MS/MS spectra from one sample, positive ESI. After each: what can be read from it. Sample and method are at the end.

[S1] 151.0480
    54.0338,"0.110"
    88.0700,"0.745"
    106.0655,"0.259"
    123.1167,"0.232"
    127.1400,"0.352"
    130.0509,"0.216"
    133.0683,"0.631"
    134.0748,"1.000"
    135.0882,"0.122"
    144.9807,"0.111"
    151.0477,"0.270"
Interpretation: Small ions: 54.0338 C3H4N+. Formula: undetermined. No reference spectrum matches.

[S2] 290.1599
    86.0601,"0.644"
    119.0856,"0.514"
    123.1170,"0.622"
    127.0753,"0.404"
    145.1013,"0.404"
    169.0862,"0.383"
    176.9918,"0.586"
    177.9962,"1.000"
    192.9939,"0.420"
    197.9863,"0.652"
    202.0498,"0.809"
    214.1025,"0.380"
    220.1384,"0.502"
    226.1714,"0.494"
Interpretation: Tentative composition C13H24NO6+. This spectrum alone may not be enough to confirm it.

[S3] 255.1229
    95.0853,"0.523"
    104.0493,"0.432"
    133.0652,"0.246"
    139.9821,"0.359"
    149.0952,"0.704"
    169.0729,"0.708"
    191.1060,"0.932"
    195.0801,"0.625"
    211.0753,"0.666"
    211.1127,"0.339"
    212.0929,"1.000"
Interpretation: Precursor loses CH2O2 + H2O to 191.1060. Small ions: 104.0493 C7H6N+, 95.0853 C7H11+. Formula: undetermined. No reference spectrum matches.

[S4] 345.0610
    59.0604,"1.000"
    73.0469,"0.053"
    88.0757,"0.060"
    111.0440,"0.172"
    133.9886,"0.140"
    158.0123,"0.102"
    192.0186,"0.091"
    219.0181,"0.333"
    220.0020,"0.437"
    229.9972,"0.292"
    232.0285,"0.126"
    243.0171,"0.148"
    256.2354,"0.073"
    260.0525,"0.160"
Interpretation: Small ions: 111.0440 C6H7O2+, 88.0757 C4H10NO+, 59.0604 C2H7N2+. Formula: undetermined. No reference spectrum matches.

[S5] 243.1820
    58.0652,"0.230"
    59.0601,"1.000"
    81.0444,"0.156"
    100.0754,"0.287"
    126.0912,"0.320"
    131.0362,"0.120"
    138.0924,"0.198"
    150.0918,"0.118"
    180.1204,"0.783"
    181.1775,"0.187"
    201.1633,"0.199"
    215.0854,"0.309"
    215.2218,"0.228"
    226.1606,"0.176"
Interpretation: Small ions: 126.0912 C7H12NO+, 81.0444 C4H5N2+, 59.0601 C2H7N2+, 58.0652 C3H8N+. Formula: undetermined. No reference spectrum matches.

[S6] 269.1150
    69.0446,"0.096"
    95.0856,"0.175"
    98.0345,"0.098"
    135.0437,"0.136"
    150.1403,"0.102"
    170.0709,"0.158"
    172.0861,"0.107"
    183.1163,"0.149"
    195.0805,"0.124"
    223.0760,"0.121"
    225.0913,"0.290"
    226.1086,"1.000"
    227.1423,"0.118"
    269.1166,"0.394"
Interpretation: Precursor loses HNCO to 226.1086. Small ions: 172.0861 C10H10N3+, 170.0709 C10H8N3+, 98.0345 C3H4N3O+, 95.0856 C7H11+, 69.0446 C3H5N2+. Formula: undetermined. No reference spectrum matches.

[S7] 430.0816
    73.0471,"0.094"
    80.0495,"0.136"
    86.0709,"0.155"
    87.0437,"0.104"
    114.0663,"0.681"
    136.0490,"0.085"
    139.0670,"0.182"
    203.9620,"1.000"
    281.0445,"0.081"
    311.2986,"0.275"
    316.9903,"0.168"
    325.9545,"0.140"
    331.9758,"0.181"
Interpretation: Small ions: 114.0663 C4H8N3O+, 87.0437 C4H7O2+, 86.0709 C3H8N3+, 80.0495 C5H6N+. Formula: undetermined. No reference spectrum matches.

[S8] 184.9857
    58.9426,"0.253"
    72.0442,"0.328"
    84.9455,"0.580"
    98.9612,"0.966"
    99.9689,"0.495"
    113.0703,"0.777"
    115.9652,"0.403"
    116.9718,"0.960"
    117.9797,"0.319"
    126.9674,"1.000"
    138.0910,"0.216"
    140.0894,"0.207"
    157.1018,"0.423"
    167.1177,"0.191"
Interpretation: Likely inorganic or metal-containing ion.
